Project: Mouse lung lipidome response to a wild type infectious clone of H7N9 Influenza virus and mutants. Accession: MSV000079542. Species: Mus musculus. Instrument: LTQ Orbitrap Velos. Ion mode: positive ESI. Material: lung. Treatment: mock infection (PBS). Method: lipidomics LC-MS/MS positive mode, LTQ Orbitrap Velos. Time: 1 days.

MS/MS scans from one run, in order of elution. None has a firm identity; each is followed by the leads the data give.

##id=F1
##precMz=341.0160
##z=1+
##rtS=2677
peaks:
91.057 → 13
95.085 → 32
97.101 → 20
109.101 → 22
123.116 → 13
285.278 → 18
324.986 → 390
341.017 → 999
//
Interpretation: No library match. Candidate ion formulas, none certain: C10H15O9P2+, score 0.29. Fragments with one fitting formula: 109.101 C8H13+, 97.101 C7H13+, 95.085 C7H11+.

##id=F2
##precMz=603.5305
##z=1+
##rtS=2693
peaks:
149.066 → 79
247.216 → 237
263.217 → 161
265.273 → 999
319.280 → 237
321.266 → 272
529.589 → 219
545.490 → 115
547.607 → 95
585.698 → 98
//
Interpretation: Ion formula probably C39H71O4+. Much of the strong signal is not assigned to this ion.

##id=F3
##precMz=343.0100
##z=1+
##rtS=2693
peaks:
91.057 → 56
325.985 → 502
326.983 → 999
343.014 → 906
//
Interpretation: Likely inorganic or metal-containing ion.

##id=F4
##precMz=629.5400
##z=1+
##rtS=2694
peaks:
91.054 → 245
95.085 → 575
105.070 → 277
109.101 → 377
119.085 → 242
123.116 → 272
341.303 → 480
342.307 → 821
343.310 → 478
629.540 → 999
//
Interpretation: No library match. No confident formula. Fragments with one fitting formula: 123.116 C9H15+, 119.085 C9H11+, 109.101 C8H13+, 105.070 C8H9+, 95.085 C7H11+, 91.054 C7H7+.

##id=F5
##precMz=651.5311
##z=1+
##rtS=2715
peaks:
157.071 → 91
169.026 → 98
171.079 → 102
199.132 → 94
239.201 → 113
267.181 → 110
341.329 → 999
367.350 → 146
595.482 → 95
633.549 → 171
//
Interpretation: Composition C43H71O4+; not identified further. A better scan would help confirm this. Much of the strong signal is not assigned to this ion.

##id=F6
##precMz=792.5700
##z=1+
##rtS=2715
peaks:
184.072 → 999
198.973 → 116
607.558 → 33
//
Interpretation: C42H83NO10P+; most likely C42H82NO10P as [M+H]+. No structure assigned. Class: Glycerophospholipids.
Assigned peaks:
184.072 C5H15NO4P+

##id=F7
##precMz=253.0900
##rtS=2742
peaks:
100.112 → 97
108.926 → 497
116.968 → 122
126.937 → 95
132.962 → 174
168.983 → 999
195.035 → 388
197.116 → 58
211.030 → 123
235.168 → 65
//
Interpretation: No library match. No confident formula.

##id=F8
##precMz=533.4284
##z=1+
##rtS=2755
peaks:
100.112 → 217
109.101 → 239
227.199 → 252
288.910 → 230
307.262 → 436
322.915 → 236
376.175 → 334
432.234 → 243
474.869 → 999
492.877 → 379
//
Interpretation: Ion formula probably C32H57N2O4+. A better scan would help confirm this.

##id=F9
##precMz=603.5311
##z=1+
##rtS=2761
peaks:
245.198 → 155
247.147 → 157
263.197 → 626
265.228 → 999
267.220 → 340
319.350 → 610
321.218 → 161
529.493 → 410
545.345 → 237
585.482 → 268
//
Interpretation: Ion formula probably C39H71O4+.

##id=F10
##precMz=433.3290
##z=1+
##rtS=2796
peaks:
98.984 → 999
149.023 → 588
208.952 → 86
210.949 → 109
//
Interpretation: Ion formula probably C27H45O4+. Much of the strong signal is not assigned to this ion.

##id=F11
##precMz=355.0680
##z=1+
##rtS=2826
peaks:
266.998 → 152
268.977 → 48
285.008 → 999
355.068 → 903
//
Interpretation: Likely siloxane background ion.

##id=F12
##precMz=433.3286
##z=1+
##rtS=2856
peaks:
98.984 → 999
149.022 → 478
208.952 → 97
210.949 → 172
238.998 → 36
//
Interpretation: Ion formula probably C27H45O4+. Much of the strong signal is not assigned to this ion.

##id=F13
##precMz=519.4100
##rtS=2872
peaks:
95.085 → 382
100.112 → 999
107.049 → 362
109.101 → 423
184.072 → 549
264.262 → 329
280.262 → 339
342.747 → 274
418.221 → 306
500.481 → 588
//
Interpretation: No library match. No confident formula. Fragments with one fitting formula: 109.101 C8H13+, 107.049 C7H7O+, 100.112 C6H14N+, 95.085 C7H11+.

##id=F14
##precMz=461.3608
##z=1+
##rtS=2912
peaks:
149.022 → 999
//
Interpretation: Ion formula probably C29H49O4+. Class: Benzene and substituted derivatives. A better scan would help confirm this.
Ranked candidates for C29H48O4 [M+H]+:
1-O-decyl 2-O-undecyl benzene-1,2-dicarboxylate, CCCCCCCCCCCOC(=O)c1ccccc1C(=O)OCCCCCCCCCC (0.23)
1-O-decyl 2-O-(9-methyldecyl) benzene-1,2-dicarboxylate, CCCCCCCCCCOC(=O)c1ccccc1C(=O)OCCCCCCCCC(C)C (0.05)
CCCCCCCCCCCCCCOC(=O)c1ccccc1C(=O)OC(C)CCC(C)C (0.03)
2-O-(8-methylnonyl) 1-O-undecyl benzene-1,2-dicarboxylate, CCCCCCCCCCCOC(=O)c1ccccc1C(=O)OCCCCCCCC(C)C (0.03)
other (0.66)
Assigned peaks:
149.022 C8H5O3+

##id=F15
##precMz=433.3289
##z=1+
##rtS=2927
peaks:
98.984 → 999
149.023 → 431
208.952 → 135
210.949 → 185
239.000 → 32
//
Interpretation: Ion formula probably C27H45O4+. A better scan would help confirm this. Much of the strong signal is not assigned to this ion.

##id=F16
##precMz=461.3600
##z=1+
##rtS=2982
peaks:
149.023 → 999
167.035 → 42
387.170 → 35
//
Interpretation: C29H49O4+; most likely C29H48O4 as [M+H]+. No structure assigned. Class: Benzene and substituted derivatives.
Ranked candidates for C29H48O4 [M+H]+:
1-O-decyl 2-O-undecyl benzene-1,2-dicarboxylate, CCCCCCCCCCCOC(=O)c1ccccc1C(=O)OCCCCCCCCCC (0.16)
2-henicosoxycarbonylbenzoic acid, CCCCCCCCCCCCCCCCCCCCCOC(=O)c1ccccc1C(=O)O (0.10)
2-O-heptan-2-yl 1-O-tetradecyl benzene-1,2-dicarboxylate, CCCCCCCCCCCCCCOC(=O)c1ccccc1C(=O)OC(C)CCCCC (0.03)
other (0.71)
Assigned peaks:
149.023 C8H5O3+

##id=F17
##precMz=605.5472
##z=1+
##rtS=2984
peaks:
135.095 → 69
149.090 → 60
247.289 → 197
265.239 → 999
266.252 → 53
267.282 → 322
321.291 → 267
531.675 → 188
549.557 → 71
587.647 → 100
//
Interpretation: Composition C39H73O4+; not identified further. A better scan would help confirm this. Much of the strong signal is not assigned to this ion.

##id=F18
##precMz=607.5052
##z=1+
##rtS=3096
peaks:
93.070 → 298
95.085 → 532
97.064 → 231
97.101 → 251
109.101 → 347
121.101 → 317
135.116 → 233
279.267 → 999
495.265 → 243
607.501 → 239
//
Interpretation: Ion formula probably C41H67O3+.
Assigned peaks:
93.070 C7H9+
95.085 C7H11+
97.064 C6H9O+
97.101 C7H13+
109.101 C8H13+
121.101 C9H13+
135.116 C10H15+
279.267 C19H35O+
607.501 precursor

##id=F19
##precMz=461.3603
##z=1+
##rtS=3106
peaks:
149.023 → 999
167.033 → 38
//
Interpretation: C29H49O4+; most likely C29H48O4 as [M+H]+. No structure assigned. Class: Benzene and substituted derivatives.
Ranked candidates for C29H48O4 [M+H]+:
1-O-decyl 2-O-undecyl benzene-1,2-dicarboxylate, CCCCCCCCCCCOC(=O)c1ccccc1C(=O)OCCCCCCCCCC (0.16)
2-henicosoxycarbonylbenzoic acid, CCCCCCCCCCCCCCCCCCCCCOC(=O)c1ccccc1C(=O)O (0.10)
2-O-heptan-2-yl 1-O-tetradecyl benzene-1,2-dicarboxylate, CCCCCCCCCCCCCCOC(=O)c1ccccc1C(=O)OC(C)CCCCC (0.03)
other (0.71)
Assigned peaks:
149.023 C8H5O3+

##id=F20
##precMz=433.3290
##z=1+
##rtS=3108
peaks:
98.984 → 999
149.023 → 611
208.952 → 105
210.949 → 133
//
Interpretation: Ion formula probably C27H45O4+. Much of the strong signal is not assigned to this ion.

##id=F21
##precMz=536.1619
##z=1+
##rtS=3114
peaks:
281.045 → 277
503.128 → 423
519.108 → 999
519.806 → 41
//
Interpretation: Likely siloxane background ion. A better scan would help confirm this.

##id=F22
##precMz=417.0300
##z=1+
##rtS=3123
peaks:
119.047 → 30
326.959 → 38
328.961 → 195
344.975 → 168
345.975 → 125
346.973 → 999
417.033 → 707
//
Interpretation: Likely inorganic or metal-containing ion. A better scan would help confirm this.

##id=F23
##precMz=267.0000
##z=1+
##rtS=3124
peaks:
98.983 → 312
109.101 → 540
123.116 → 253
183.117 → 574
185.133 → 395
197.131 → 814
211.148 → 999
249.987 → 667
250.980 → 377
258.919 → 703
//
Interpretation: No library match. No confident formula.

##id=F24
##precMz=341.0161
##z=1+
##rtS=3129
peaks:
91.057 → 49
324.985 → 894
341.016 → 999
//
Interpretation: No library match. Candidate ion formulas, none certain: C14H14ClN2O2S2+, score 0.33.

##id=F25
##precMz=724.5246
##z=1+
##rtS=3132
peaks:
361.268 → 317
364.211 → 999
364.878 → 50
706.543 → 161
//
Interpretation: Composition C41H75NO7P+; not identified further. A better scan would help confirm this.

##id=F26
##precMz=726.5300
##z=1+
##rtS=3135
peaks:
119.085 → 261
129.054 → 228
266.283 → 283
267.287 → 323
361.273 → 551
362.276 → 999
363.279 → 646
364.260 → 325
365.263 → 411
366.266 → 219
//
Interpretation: Composition C41H75NO7P+; not identified further. Class: Glycerophospholipids. What was isolated is the M+2 isotope of that ion.

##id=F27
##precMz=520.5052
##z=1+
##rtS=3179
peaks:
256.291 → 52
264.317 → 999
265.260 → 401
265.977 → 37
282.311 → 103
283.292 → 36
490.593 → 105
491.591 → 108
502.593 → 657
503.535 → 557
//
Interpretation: Composition C34H66NO2+; not identified further. A better scan would help confirm this. Much of the strong signal is not assigned to this ion.

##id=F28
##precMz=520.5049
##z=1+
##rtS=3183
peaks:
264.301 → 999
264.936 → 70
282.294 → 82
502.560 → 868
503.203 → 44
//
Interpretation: Composition C34H66NO2+; not identified further. A better scan would help confirm this. Much of the strong signal is not assigned to this ion.

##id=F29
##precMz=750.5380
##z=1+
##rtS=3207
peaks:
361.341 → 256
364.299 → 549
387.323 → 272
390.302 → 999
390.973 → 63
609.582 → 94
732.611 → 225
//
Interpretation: Composition C43H77NO7P+; not identified further. Class: Glycerophospholipids. A better scan would help confirm this.
Assigned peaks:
364.299 C26H38N+
387.323 C26H43O2+

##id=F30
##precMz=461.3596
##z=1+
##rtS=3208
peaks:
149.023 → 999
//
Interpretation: Ion formula probably C29H49O4+. Class: Benzene and substituted derivatives.
Ranked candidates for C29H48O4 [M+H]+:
1-O-decyl 2-O-undecyl benzene-1,2-dicarboxylate, CCCCCCCCCCCOC(=O)c1ccccc1C(=O)OCCCCCCCCCC (0.18)
1-O-decyl 2-O-(9-methyldecyl) benzene-1,2-dicarboxylate, CCCCCCCCCCOC(=O)c1ccccc1C(=O)OCCCCCCCCC(C)C (0.08)
2-O-(8-methylnonyl) 1-O-undecyl benzene-1,2-dicarboxylate, CCCCCCCCCCCOC(=O)c1ccccc1C(=O)OCCCCCCCC(C)C (0.05)
CCCCCCCCCCCCCCOC(=O)c1ccccc1C(=O)OC(C)CCC(C)C (0.04)
other (0.65)
Assigned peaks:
149.023 C8H5O3+

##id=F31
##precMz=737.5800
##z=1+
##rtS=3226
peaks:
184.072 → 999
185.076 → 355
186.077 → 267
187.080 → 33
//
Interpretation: A weak lead: PC O-32:0;O, C40H82NO8P, [M+H]+. What was isolated is the M+1 isotope of that ion.

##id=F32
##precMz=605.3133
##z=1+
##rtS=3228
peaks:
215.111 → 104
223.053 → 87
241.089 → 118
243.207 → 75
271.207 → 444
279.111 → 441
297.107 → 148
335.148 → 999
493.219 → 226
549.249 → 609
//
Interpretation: Composition C33H51O6P2+; not identified further. A better scan would help confirm this.

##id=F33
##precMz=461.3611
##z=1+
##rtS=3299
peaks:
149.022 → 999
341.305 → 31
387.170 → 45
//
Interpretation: C29H49O4+; most likely C29H48O4 as [M+H]+. No structure assigned. Class: Benzene and substituted derivatives.
Ranked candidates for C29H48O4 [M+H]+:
1-O-decyl 2-O-undecyl benzene-1,2-dicarboxylate, CCCCCCCCCCCOC(=O)c1ccccc1C(=O)OCCCCCCCCCC (0.19)
2-henicosoxycarbonylbenzoic acid, CCCCCCCCCCCCCCCCCCCCCOC(=O)c1ccccc1C(=O)O (0.07)
1-O-decyl 2-O-(9-methyldecyl) benzene-1,2-dicarboxylate, CCCCCCCCCCOC(=O)c1ccccc1C(=O)OCCCCCCCCC(C)C (0.03)
other (0.71)
Assigned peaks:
149.022 C8H5O3+

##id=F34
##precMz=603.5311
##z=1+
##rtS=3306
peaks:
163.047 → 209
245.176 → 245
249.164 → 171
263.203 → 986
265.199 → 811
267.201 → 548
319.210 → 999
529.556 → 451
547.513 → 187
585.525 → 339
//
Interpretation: Ion formula probably C39H71O4+. Much of the strong signal is not assigned to this ion.
